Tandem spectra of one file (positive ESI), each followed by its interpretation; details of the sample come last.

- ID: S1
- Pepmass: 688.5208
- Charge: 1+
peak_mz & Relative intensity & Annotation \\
97.1015 & 55 & C7H13+ \\
111.1170 & 48 & C8H15+ \\
117.0910 & 142 & C6H13O2+ \\
131.0706 & 44 & C6H11O3+ \\
133.0860 & 999 & C6H13O3+ \\
140.1434 & 75 &  \\
177.1121 & 206 & C8H17O4+ \\
227.2004 & 135 & C14H27O2+ \\
[M+NH4]+ of C34H70O12; a weak lead is CCCCCCCCCCCCOCCOCCOCCOCCOCCOCCOCCOCCOCCOCCOCCO or something close to it. Eluted at 13.8 min.
Ranked candidates for C34H70O12 [M+NH4]+: CCCCCCCCCCCCOCCOCCOCCOCCOCCOCCOCCOCCOCCOCCOCCO, p=67%; not listed, p=33%

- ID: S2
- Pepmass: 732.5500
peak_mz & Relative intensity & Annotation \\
111.1167 & 41 & C8H15+ \\
117.0910 & 154 & C6H13O2+ \\
131.0704 & 66 & C6H11O3+ \\
133.0858 & 999 & C6H13O3+ \\
140.1431 & 52 &  \\
171.1380 & 80 & C10H19O2+ \\
177.1118 & 318 & C8H17O4+ \\
184.0731 & 205 & C9H12O4+• \\
221.1379 & 49 & C10H21O5+ \\
227.2003 & 629 & C14H27O2+ \\
257.2468 & 77 & C16H33O2+ \\
[M+NH4]+ of C36H74O13; a weak lead is CCCCCCCCCCCCOCCOCCOCCOCCOCCOCCOCCOCCOCCOCCOCCOCCO or something close to it. Class: Organooxygen compounds. Eluted at 13.8 min.
Ranked candidates for C36H74O13 [M+NH4]+: CCCCCCCCCCCCOCCOCCOCCOCCOCCOCCOCCOCCOCCOCCOCCOCCO, p=52%; not listed, p=48%

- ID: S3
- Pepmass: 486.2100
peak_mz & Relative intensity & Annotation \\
140.1434 & 42 &  \\
149.0233 & 65 & C8H5O3+ \\
217.0858 & 58 & C13H13O3+ \\
235.0964 & 229 & C13H15O4+ \\
401.1229 & 465 & C21H21O8+ loss of C5H11N \\
469.1859 & 999 & C26H29O8+ loss of NH3 \\
Likely formula C26H28O8 ([M+NH4]+, ion C26H32NO8+). Eluted at 14.0 min.
Ranked candidates for C26H28O8 [M+NH4]+: CC1(C)COC(=O)c2cccc(c2)C(=O)OCC(C)(C)COC(=O)c2cccc(c2)C(=O)OC1, p=17%; CC1(C)COC(=O)c2ccc(cc2)C(=O)OCC(C)(C)COC(=O)c2ccc(cc2)C(=O)OC1, p=16%; O=C1OCCCCCOC(=O)c2ccc(cc2)C(=O)OCCCCCOC(=O)c2ccc1cc2, p=15%; CC1(C)COC(=O)c2ccccc2C(=O)OCC(C)(C)COC(=O)c2ccccc2C(=O)OC1, p=4%; not listed, p=48%

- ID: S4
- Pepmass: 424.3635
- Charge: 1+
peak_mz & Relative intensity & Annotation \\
111.1171 & 41 & C8H15+ \\
133.0859 & 999 &  \\
151.0965 & 103 & C6H15O4+ \\
177.1120 & 205 &  \\
195.1226 & 81 & C8H19O5+ \\
239.1487 & 336 & C10H23O6+ \\
324.2177 & 86 &  \\
407.3381 & 121 & C22H47O6+ loss of NH3 \\
[M+NH4]+ of C22H46O6; probably Laureth-5, CCCCCCCCCCCCOCCOCCOCCOCCOCCO or a near isomer. Class: Organooxygen compounds. Eluted at 13.8 min.
Ranked candidates for C22H46O6 [M+NH4]+: Laureth-5, CCCCCCCCCCCCOCCOCCOCCOCCOCCO, p=75%; not listed, p=25%

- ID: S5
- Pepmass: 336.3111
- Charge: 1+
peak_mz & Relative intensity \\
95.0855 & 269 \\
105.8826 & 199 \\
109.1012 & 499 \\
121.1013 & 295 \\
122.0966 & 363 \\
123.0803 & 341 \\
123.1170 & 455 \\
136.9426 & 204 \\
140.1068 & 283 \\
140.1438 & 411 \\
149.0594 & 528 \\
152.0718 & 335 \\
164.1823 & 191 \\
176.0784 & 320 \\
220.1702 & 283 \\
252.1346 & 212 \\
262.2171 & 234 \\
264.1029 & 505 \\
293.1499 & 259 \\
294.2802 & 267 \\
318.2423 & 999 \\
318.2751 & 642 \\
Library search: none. No confident formula. Small ions: 123.1170 C9H15+, 122.0966 C8H12N+, 121.1013 C9H13+, 109.1012 C8H13+, 95.0855 C7H11+. Eluted at 13.6 min.

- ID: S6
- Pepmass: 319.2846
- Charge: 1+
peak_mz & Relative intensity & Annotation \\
89.0963 & 148 & C5H13O+ \\
133.1140 & 171 &  \\
151.1491 & 999 & C11H19+ \\
151.8919 & 54 &  \\
169.1548 & 43 &  \\
197.1836 & 116 &  \\
219.2548 & 48 &  \\
301.3326 & 269 &  \\
302.0067 & 42 &  \\
Likely formula C18H38O4 ([M+H]+, ion C18H39O4+). Class: Organooxygen compounds. This scan alone may not settle the call. Eluted at 13.7 min.

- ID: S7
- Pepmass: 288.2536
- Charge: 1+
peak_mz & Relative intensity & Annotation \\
106.0863 & 911 & C4H12NO2+ \\
107.0897 & 97 &  \\
111.0441 & 66 & C6H7O2+ \\
121.1013 & 43 & C9H13+ \\
125.0594 & 47 & C7H9O2+ \\
135.0803 & 58 & C9H11O+ \\
149.0596 & 396 &  \\
167.1066 & 136 &  \\
175.1118 & 40 &  \\
187.1117 & 94 &  \\
191.1066 & 47 &  \\
201.1269 & 67 &  \\
205.1216 & 99 &  \\
219.1014 & 95 &  \\
227.2003 & 999 & C14H27O2+ loss of C2H7NO \\
228.2038 & 435 &  \\
233.1169 & 185 &  \\
243.1740 & 155 &  \\
261.1847 & 93 &  \\
271.1686 & 99 &  \\
288.2529 & 574 & C16H34NO3+ precursor \\
[M+H]+ of C16H33NO3; a weak lead is Lauryl diethanolamide, CCCCCCCCCCCC(=O)N(CCO)CCO or something close to it. Class: Fatty Acyls. Eluted at 13.0 min.
Ranked candidates for C16H33NO3 [M+H]+: Lauryl diethanolamide, CCCCCCCCCCCC(=O)N(CCO)CCO, p=58%; 2-(2-aminoethoxy)ethyl dodecanoate, CCCCCCCCCCCC(=O)OCCOCCN, p=8%; not listed, p=34%

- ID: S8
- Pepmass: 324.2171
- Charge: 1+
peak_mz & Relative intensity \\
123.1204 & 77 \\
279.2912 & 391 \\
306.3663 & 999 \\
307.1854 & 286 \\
Ion formula probably C18H30NO4+. This scan alone may not settle the call. Much of the strong signal is not assigned to this ion. Eluted at 14.3 min.

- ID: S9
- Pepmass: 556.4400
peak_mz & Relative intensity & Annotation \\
97.1013 & 51 & C7H13+ \\
99.1169 & 43 & C7H15+ \\
111.1170 & 50 & C8H15+ \\
117.0911 & 85 & C6H13O2+ \\
133.0860 & 999 & C6H13O3+ \\
169.1951 & 44 & C12H25+ \\
177.1120 & 350 & C8H17O4+ \\
221.1380 & 65 & C10H21O5+ \\
227.2005 & 309 & C14H27O2+ \\
257.2472 & 127 & C16H33O2+ \\
283.1750 & 40 & C12H27O7+ \\
301.2734 & 63 & C18H37O3+ \\
371.2278 & 99 & C16H35O9+ \\
539.4153 & 102 & C28H59O9+ loss of NH3 \\
[M+NH4]+ of C28H58O9; a weak lead is Octaethylene glycol monododecyl ether, CCCCCCCCCCCCOCCOCCOCCOCCOCCOCCOCCOCCO or something close to it. Class: Organooxygen compounds. Eluted at 13.9 min.
Ranked candidates for C28H58O9 [M+NH4]+: Octaethylene glycol monododecyl ether, CCCCCCCCCCCCOCCOCCOCCOCCOCCOCCOCCOCCO, p=57%; not listed, p=43%

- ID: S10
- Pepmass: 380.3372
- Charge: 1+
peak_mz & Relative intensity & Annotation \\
95.0492 & 237 & C6H7O+ \\
98.0964 & 274 &  \\
109.1014 & 478 & C8H13+ \\
114.0916 & 233 &  \\
123.1163 & 277 & C9H15+ \\
133.0851 & 387 &  \\
138.1811 & 225 &  \\
140.1437 & 654 &  \\
149.0593 & 999 &  \\
150.0628 & 640 &  \\
154.1225 & 616 & C9H16NO+ \\
155.0185 & 287 &  \\
188.1480 & 346 &  \\
214.9919 & 256 &  \\
271.9401 & 289 &  \\
347.7479 & 234 &  \\
348.2567 & 328 &  \\
362.3011 & 541 &  \\
Ion formula probably C20H46NO5+. This ion alone may not settle the call. Eluted at 13.8 min.

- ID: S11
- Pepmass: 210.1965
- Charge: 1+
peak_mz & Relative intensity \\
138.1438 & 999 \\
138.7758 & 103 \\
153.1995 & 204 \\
The ion is C12H24N3+. This scan alone may not settle the call. Much of the strong signal is not assigned to this ion. Eluted at 13.3 min.

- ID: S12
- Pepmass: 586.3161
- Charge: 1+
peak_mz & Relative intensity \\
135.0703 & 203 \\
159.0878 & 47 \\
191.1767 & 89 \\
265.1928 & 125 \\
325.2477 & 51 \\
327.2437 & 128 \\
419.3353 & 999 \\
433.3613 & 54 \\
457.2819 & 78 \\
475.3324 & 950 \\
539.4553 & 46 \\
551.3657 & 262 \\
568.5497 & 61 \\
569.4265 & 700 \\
The ion is C36H44NO6+. This scan alone may not settle the call. Much of the strong signal is not assigned to this ion. Eluted at 14.4 min.

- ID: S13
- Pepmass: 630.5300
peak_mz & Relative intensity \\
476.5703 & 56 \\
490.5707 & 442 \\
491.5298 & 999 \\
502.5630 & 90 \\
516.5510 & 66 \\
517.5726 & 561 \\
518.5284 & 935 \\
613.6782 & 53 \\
Likely inorganic or metal-containing ion. Eluted at 12.9 min.

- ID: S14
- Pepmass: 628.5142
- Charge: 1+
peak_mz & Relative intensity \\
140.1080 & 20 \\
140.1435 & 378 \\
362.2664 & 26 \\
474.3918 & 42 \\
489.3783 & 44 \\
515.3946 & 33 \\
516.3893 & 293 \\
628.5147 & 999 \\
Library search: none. Formula candidates: C36H70NO7+ 0.64. Assuming C36H70NO7+: fragments: 516.3893 C28H54NO7+, 515.3946 C29H55O7+, 489.3783 C27H53O7+, 140.1435 C9H18N+, 140.1080 C8H14NO+. Eluted at 13.5 min.

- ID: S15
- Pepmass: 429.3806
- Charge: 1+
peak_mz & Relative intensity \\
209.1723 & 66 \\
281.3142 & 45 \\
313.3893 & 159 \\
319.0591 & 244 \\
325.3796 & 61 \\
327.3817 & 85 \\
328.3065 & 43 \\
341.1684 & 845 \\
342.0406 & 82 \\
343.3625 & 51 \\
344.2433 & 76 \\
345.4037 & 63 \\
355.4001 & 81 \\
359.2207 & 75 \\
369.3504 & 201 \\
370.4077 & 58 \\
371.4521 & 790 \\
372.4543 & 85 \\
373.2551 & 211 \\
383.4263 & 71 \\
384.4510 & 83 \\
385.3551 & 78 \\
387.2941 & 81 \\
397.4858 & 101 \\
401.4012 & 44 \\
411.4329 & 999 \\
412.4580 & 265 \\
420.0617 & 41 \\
Likely siloxane background ion. This scan alone may not settle the call. Eluted at 14.3 min.

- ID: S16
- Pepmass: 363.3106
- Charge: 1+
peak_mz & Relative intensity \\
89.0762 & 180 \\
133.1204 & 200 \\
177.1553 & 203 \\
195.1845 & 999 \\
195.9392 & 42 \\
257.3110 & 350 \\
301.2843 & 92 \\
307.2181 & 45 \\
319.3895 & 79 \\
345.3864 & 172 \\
The ion is C20H43O5+. This scan alone may not settle the call. Much of the strong signal is not assigned to this ion. Eluted at 13.8 min.

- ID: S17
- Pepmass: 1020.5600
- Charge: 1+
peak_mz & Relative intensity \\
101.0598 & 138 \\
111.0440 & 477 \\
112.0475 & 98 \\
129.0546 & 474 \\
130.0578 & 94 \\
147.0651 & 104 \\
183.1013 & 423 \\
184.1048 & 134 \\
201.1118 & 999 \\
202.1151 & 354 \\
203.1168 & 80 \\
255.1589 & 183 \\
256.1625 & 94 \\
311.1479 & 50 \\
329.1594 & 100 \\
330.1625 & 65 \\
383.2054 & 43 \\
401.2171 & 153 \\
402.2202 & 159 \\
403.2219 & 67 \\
Ion formula probably C50H84NO20+. The selected precursor is its M+2 isotope peak. Eluted at 13.4 min.

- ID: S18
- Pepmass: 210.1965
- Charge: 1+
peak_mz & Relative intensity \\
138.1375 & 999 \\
The ion is C12H24N3+. This scan alone may not settle the call. Much of the strong signal is not assigned to this ion. Eluted at 14.4 min.

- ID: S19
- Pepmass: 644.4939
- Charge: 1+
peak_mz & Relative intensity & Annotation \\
97.1013 & 55 & C7H13+ \\
111.1170 & 44 & C8H15+ \\
117.0909 & 117 & C6H13O2+ \\
131.0703 & 49 & C6H11O3+ \\
133.0859 & 999 & C6H13O3+ \\
177.1119 & 256 & C8H17O4+ \\
257.2469 & 47 & C16H33O2+ \\
[M+NH4]+ of C32H66O11; a weak lead is CCCCCCCCCCCCOCCOCCOCCOCCOCCOCCOCCOCCOCCOCCO or something close to it. Class: Organooxygen compounds. Eluted at 13.8 min.
Ranked candidates for C32H66O11 [M+NH4]+: CCCCCCCCCCCCOCCOCCOCCOCCOCCOCCOCCOCCOCCOCCO, p=70%; not listed, p=30%

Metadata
Organism or sample type: Homo sapiens
Instrument: LTQ Orbitrap Velos
Method: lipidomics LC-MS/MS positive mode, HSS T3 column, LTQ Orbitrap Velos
Treatment: icMERS-CoV infection
Material: primary human airway epithelial cells
Time: 12 h
Dataset: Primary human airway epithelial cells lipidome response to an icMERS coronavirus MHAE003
